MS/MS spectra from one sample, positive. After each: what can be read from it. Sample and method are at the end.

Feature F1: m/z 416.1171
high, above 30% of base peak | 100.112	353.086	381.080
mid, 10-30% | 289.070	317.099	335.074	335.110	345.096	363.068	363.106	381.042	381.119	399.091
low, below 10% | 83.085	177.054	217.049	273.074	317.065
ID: Mass differences fit NH3 to 399.091, H2O + NH3 to 381.080. Fragments with one fitting formula: 100.112 C6H14N+, 83.085 C6H11+. No formula scored well. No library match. tR 1.1 min.

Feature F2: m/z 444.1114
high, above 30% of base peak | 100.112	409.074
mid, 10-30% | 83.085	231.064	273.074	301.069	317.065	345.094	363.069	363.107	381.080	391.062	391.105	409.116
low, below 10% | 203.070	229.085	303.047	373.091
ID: Mass differences fit H2O + NH3 to 409.074. Fragments with one fitting formula: 100.112 C6H14N+, 83.085 C6H11+. No formula scored well. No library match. tR 1.2 min.

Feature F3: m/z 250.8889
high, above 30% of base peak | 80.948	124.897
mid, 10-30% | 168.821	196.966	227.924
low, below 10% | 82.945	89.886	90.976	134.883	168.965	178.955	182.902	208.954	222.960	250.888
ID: Reads as inorganic or metal-containing ion. tR 0.7 min.

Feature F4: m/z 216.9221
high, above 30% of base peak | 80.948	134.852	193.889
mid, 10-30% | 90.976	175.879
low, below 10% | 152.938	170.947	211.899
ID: Reads as inorganic or metal-containing ion. tR 0.7 min.

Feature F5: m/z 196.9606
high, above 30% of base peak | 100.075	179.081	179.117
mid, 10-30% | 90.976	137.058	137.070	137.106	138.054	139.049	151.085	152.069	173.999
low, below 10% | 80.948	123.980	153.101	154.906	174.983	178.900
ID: Reads as inorganic or metal-containing ion. A better scan would help confirm this. tR 0.7 min.

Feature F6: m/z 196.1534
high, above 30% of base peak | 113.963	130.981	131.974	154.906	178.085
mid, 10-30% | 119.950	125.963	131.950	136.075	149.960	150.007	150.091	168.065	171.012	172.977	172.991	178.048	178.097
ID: Tentative composition C8H22NO4+. A better scan would help confirm this. tR 1.0 min.

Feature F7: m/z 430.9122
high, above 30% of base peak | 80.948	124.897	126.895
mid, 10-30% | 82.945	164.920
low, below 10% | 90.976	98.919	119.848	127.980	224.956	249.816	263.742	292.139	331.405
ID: Reads as inorganic or metal-containing ion. tR 0.6 min.

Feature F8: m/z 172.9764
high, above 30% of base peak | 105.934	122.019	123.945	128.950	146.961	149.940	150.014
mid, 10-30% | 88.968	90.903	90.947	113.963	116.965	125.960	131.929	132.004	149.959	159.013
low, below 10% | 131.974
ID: Reads as inorganic or metal-containing ion. tR 0.8 min.

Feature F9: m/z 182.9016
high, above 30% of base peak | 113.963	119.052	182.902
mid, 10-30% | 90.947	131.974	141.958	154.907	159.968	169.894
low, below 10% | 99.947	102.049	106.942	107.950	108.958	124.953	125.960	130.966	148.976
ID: Reads as inorganic or metal-containing ion. tR 0.9 min.

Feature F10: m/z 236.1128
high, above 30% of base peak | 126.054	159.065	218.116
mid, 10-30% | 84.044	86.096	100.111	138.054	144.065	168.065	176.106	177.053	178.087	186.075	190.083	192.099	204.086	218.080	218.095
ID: Likely formula C9H17NO6 ([M+H]+, ion C9H18NO6+). tR 0.7 min.
Peaks:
- 84.044 C4H6NO+ loss of C5H12O5
- 86.096 C5H12N+ loss of C4H6O6
- 100.111 C6H14N+ loss of C3H4O6
- 126.054 C6H8NO2+ loss of C3H10O4
- 138.054 C7H8NO2+ loss of C2H10O4
- 144.065 C6H10NO3+ loss of C3H8O3
- 159.065 C7H11O4+ loss of C2H7NO2
- 168.065 C8H10NO3+ loss of CH8O3
- 186.075 C8H12NO4+ loss of CH6O2
- 204.086 C8H14NO5+ loss of CH4O

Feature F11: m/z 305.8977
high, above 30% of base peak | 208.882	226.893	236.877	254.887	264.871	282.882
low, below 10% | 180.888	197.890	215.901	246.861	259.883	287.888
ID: Reads as inorganic or metal-containing ion. tR 0.6 min.

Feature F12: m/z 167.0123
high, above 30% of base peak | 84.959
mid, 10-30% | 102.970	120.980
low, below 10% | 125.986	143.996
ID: Reads as inorganic or metal-containing ion. tR 0.7 min.

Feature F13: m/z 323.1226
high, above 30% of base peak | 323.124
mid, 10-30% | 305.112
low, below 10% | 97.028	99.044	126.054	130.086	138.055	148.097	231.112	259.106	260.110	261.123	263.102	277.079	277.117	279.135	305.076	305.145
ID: Tentative composition C15H19N2O6+. tR 0.9 min.
Peaks:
- 97.028 C5H5O2+
- 99.044 C5H7O2+
- 126.054 C6H8NO2+ loss of C9H11NO4
- 130.086 C6H12NO2+ loss of C9H7NO4
- 138.055 C7H8NO2+ loss of C8H11NO4
- 148.097 C6H14NO3+ loss of C9H5NO3
- 231.112 C13H15N2O2+ loss of C2H4O4
- 259.106 C14H15N2O3+ loss of CH2O2 + H2O
- 261.123 C14H17N2O3+ loss of CH2O3
- 263.102 C13H15N2O4+ loss of C2H4O2
- 277.079 C13H13N2O5+ loss of C2H6O
- 277.117 C14H17N2O4+ loss of CH2O2
- 305.112 C15H17N2O5+ loss of H2O
- 323.124 C15H19N2O6+ precursor

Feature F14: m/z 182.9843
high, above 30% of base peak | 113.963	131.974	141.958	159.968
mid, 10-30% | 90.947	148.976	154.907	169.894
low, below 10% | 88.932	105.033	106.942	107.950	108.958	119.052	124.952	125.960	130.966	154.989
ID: Reads as inorganic or metal-containing ion. tR 1.1 min.

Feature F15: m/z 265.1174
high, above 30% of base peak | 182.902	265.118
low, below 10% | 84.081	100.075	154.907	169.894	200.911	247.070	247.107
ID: Tentative composition C13H17N2O4+. A better scan would help confirm this. tR 0.7 min.

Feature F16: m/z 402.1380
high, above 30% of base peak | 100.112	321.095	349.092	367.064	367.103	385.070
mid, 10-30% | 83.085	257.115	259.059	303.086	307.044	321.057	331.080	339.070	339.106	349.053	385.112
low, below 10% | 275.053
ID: Tentative composition C17H24NO10+. tR 1.2 min.
Peaks:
- 83.085 C6H11+
- 257.115 C16H17O3+ loss of CH7NO7
- 259.059 C14H11O5+ loss of C3H13NO5
- 275.053 C14H11O6+ loss of C3H13NO4
- 303.086 C16H15O6+ loss of CH9NO4
- 307.044 C14H11O8+ loss of C3H13NO2
- 321.095 C16H17O7+ loss of CH7NO3
- 331.080 C17H15O7+ loss of H9NO3
- 339.070 C15H15O9+ loss of C2H9NO
- 339.106 C16H19O8+ loss of CH5NO2
- 349.092 C17H17O8+ loss of 2 H2O + NH3
- 385.112 C17H21O10+ loss of NH3

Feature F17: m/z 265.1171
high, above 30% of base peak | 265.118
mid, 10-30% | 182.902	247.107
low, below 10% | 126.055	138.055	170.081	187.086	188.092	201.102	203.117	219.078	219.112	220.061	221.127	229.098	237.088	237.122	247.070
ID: Likely formula C13H16N2O4 ([M+H]+, ion C13H17N2O4+). tR 1.2 min.
Peaks:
- 126.055 C6H8NO2+ loss of C7H9NO2
- 138.055 C7H8NO2+ loss of C6H9NO2
- 170.081 C8H12NO3+ loss of C5H5NO
- 187.086 C11H11N2O+ loss of C2H6O3
- 201.102 C12H13N2O+ loss of CH2O2 + H2O
- 203.117 C12H15N2O+ loss of CH2O3
- 219.112 C12H15N2O2+ loss of CH2O2
- 221.127 C12H17N2O2+ loss of CO2
- 237.122 C12H17N2O3+ loss of CO
- 247.107 C13H15N2O3+ loss of H2O
- 265.118 C13H17N2O4+ precursor

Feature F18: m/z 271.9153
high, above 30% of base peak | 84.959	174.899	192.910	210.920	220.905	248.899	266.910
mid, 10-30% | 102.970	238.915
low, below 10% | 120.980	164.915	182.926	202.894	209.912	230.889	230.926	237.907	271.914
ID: Reads as inorganic or metal-containing ion. tR 0.6 min.

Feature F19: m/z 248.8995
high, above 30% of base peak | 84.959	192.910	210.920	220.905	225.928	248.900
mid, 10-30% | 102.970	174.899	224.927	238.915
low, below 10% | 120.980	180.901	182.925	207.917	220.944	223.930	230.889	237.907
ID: Reads as inorganic or metal-containing ion. tR 0.6 min.

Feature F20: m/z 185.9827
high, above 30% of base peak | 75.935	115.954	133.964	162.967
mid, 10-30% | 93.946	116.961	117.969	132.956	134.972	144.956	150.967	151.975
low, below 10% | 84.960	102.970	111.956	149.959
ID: Reads as inorganic or metal-containing ion. tR 0.6 min.

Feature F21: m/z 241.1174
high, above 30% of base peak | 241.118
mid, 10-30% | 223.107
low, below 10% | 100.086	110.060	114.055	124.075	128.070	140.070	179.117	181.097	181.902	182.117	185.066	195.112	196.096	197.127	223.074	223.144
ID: Tentative composition C11H17N2O4+. tR 0.9 min.
Chance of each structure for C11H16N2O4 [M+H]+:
- 3-(2,4-dioxo-1,3-diazaspiro[4.5]decan-3-yl)propanoic acid, O=C(O)CCN1C(=O)NC2(CCCCC2)C1=O 0.10
- not listed 0.90
Peaks:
- 110.060 C6H8NO+ loss of C5H9NO3
- 114.055 C5H8NO2+ loss of C6H9NO2
- 124.075 C7H10NO+ loss of C4H7NO3
- 128.070 C6H10NO2+ loss of C5H7NO2
- 140.070 C7H10NO2+ loss of C4H7NO2
- 179.117 C10H15N2O+ loss of CH2O3
- 181.097 C9H13N2O2+ loss of C2H4O2
- 182.117 C10H16NO2+ loss of CHNO2
- 195.112 C10H15N2O2+ loss of CH2O2
- 196.096 C10H14NO3+ loss of CH3NO
- 197.127 C10H17N2O2+ loss of CO2
- 223.107 C11H15N2O3+ loss of H2O
- 241.118 C11H17N2O4+ precursor

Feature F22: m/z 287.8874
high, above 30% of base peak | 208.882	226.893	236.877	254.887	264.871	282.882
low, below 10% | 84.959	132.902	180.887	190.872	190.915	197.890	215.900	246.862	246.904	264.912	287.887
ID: Reads as inorganic or metal-containing ion. tR 0.6 min.

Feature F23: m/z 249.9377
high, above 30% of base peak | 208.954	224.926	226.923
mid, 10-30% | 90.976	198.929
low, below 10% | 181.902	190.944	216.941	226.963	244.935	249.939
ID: Reads as inorganic or metal-containing ion. tR 0.6 min.

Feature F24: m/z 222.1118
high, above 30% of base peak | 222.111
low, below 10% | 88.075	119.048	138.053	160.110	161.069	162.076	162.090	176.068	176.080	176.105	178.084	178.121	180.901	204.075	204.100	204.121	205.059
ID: Likely formula C12H15NO3 ([M+H]+, ion C12H16NO3+). tR 0.9 min.

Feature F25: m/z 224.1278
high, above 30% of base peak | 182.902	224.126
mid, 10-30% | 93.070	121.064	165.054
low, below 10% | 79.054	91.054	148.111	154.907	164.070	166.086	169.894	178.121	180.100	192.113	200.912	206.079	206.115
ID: Ion formula C12H18NO3+; adduct and structure open. A better scan would help confirm this. tR 0.7 min.

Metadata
Source given for the study: environmental samples
MS platform: Q Exactive
Extract: solid phase extraction (PPL), methanol
Material: soil dissolved organic matter
Method: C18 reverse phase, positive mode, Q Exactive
Setting: Amazon rain-forest soil
Data set: Soil DOM
